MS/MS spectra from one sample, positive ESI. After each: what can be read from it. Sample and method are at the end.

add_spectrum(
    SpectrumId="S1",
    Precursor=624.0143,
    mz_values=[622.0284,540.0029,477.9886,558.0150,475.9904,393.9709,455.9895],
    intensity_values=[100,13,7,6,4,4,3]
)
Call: Reads as inorganic or metal-containing ion. Confidence 0.80. RT 70 s.

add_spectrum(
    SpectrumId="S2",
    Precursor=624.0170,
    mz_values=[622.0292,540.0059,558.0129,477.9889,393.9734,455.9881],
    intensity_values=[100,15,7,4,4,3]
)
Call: Reads as inorganic or metal-containing ion. This scan alone may not settle the call. Confidence 0.75. RT 151 s.

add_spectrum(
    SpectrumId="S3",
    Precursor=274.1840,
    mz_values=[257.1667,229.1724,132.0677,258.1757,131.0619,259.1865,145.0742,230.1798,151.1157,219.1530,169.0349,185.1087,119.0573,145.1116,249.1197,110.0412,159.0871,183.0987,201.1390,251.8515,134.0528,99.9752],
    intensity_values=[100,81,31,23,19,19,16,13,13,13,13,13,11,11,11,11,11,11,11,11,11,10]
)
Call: Unknown. RT 197 s.

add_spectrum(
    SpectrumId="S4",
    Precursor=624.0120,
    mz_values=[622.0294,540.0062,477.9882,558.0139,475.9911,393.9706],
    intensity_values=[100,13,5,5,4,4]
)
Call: Reads as inorganic or metal-containing ion. This scan alone may not settle the call. Confidence 0.55. RT 146 s.

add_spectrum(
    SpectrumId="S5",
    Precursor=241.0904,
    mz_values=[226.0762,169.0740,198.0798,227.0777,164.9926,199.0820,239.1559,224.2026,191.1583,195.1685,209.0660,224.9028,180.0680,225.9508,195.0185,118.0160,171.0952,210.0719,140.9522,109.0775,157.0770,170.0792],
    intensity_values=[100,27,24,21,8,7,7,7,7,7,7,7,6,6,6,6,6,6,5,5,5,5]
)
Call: Likely calcium adduct ion: CaC9H19N3S+. Confidence 0.56. RT 192 s.

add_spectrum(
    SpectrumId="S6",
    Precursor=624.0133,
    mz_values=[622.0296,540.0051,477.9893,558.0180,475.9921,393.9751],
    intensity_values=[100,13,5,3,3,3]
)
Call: Reads as inorganic or metal-containing ion. This scan alone may not settle the call. Confidence 0.78. RT 71 s.

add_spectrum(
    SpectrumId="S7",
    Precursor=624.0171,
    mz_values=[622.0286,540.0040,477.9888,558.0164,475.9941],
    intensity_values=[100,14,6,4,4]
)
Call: Reads as inorganic or metal-containing ion. This scan alone may not settle the call. Confidence 0.78. RT 194 s.

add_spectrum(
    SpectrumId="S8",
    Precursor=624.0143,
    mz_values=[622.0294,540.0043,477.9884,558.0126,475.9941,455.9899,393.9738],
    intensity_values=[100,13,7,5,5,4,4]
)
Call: Reads as inorganic or metal-containing ion. This scan alone may not settle the call. Confidence 0.77. RT 133 s.

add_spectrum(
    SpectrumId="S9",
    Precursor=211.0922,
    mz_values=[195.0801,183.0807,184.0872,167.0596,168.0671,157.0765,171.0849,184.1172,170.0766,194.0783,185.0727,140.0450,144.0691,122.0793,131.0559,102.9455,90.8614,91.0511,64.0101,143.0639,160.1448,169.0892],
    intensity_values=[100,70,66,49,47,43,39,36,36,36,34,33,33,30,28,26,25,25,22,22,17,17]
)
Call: Small ions: 122.0793 C4H12NO3+. RT 195 s.

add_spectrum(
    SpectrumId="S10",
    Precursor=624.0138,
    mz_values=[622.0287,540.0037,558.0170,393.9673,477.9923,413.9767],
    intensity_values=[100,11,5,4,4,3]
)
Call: Reads as inorganic or metal-containing ion. This scan alone may not settle the call. Confidence 0.59. RT 52 s.

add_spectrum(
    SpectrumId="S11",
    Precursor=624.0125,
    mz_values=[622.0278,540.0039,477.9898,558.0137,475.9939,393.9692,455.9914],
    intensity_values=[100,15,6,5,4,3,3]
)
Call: Reads as inorganic or metal-containing ion. This scan alone may not settle the call. Confidence 0.75. RT 130 s.

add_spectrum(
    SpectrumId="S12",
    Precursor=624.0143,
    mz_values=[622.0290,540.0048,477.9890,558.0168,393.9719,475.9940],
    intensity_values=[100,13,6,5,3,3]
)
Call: Reads as inorganic or metal-containing ion. This scan alone may not settle the call. Confidence 0.58. RT 9 s.

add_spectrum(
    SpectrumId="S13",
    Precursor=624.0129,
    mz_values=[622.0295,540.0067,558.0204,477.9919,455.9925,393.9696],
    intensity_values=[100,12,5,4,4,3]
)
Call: Reads as inorganic or metal-containing ion. This scan alone may not settle the call. Confidence 0.52. RT 7 s.

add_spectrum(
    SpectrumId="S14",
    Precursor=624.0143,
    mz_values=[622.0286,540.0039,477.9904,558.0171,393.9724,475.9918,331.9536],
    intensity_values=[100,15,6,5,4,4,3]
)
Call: Reads as inorganic or metal-containing ion. This scan alone may not settle the call. Confidence 0.69. RT 86 s.

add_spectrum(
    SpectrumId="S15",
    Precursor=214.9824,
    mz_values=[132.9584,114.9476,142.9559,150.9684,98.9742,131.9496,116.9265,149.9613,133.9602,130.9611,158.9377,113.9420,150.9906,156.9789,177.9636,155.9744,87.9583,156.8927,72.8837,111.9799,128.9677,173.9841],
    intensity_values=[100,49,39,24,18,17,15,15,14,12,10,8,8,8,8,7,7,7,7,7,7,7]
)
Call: Reads as inorganic or metal-containing ion. Confidence 0.80. RT 5 s.

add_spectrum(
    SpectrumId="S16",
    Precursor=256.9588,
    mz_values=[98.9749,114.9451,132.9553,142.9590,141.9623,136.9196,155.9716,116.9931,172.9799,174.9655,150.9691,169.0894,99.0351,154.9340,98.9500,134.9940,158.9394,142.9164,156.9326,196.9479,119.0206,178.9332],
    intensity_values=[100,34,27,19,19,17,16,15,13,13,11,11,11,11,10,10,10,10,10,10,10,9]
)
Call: Reads as inorganic or metal-containing ion. This scan alone may not settle the call. Confidence 0.77. RT 14 s.

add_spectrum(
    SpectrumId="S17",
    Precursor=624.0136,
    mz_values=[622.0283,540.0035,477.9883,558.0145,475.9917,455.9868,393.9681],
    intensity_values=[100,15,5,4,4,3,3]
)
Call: Reads as inorganic or metal-containing ion. This scan alone may not settle the call. Confidence 0.77. RT 75 s.

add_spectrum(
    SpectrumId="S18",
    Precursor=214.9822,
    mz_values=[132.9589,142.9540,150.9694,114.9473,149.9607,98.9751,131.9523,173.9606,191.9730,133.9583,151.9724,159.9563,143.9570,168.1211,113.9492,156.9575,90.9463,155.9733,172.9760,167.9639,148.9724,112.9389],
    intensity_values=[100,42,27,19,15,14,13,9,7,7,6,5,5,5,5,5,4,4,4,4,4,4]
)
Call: Reads as inorganic or metal-containing ion. Confidence 0.80. RT 7 s.

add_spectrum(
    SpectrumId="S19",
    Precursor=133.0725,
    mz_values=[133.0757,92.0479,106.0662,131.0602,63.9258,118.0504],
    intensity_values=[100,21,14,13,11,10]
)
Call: Ion formula probably C8H9N2+. Confidence 0.57. RT 189 s.
Assigned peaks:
  m/z 92.0479 C6H6N+ (loss of C2H3N)
  m/z 106.0662 C7H8N+ (loss of HCN)
  m/z 133.0757 precursor

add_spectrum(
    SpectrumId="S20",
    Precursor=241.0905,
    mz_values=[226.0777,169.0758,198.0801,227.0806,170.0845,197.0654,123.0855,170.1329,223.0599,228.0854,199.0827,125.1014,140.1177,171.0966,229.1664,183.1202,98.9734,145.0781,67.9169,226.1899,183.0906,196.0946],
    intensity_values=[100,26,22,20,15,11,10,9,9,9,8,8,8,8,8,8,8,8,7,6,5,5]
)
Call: Likely calcium adduct ion: CaC9H19N3S+. Confidence 0.56. RT 195 s.

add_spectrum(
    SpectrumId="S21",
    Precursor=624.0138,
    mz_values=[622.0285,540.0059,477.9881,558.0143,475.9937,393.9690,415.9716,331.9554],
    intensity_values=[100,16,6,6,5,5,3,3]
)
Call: Reads as inorganic or metal-containing ion. This scan alone may not settle the call. Confidence 0.77. RT 132 s.

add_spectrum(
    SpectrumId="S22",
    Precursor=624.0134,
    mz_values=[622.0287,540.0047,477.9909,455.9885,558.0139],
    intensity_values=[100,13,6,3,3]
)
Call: Reads as inorganic or metal-containing ion. This scan alone may not settle the call. Confidence 0.60. RT 156 s.

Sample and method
Instrument: impact
Study design: Marine sea surface water and sea spray aerosol samples were collected over a period of weeks in a mesocosm-type study (CAICE). Surface water was extracted on C18 or carbon (CARB) solid-phase filters and compared with aerosol samples by LC-MS.
Material: sea surface water
Extract: carbon solid-phase filter
Method: injection 20 uL
Dataset: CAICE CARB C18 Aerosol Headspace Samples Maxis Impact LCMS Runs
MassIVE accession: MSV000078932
